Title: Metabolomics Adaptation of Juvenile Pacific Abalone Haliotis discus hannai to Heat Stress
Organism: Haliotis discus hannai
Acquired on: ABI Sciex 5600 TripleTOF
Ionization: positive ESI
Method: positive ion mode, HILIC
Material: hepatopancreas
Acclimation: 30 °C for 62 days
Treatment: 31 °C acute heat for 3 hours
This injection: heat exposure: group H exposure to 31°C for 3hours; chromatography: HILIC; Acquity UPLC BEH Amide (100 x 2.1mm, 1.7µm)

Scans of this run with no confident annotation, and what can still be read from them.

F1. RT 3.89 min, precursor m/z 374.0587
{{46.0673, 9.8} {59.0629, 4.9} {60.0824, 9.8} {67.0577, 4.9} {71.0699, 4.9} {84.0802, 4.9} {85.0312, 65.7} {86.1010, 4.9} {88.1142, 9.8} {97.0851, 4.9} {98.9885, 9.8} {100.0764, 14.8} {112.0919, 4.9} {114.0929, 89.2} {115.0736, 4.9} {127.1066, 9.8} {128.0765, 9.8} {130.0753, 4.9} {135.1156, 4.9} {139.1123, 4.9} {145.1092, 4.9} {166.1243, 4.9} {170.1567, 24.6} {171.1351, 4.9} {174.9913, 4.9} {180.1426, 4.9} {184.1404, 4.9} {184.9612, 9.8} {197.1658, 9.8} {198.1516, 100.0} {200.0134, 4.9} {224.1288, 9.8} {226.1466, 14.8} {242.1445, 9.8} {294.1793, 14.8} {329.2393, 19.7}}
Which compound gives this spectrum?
By mass alone: 170.1567 C10H20NO+, 88.1142 C5H14N+, 60.0824 C3H10N+.

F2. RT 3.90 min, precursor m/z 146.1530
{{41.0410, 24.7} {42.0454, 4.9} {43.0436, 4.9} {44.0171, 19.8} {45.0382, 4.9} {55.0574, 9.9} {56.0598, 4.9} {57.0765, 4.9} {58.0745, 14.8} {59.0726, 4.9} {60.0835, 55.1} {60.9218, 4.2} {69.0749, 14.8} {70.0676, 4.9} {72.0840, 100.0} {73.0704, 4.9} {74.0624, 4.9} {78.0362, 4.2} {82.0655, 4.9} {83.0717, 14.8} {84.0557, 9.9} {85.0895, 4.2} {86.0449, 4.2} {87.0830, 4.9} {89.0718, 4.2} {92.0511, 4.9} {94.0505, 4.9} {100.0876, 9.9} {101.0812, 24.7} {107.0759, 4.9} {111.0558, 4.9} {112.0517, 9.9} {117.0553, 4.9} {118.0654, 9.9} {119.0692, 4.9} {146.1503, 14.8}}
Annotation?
Tentative composition C8H20NO+. Some main peaks are unassigned, so the spectrum may be mixed.

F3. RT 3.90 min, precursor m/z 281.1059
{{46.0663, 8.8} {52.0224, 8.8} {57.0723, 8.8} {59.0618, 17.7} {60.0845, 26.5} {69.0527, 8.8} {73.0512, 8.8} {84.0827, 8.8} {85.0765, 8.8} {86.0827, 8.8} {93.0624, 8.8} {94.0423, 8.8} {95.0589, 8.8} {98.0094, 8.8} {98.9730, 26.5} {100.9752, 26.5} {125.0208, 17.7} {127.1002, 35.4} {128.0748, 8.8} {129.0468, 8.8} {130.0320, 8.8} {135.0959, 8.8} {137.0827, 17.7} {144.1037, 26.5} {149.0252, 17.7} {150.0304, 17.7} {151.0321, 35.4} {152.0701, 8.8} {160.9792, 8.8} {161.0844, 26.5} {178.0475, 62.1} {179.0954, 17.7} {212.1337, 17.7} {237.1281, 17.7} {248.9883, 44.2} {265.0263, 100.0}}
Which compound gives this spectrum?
By mass alone: 85.0765 C4H9N2+, 84.0827 C5H10N+, 59.0618 C2H7N2+, 46.0663 C2H8N+.
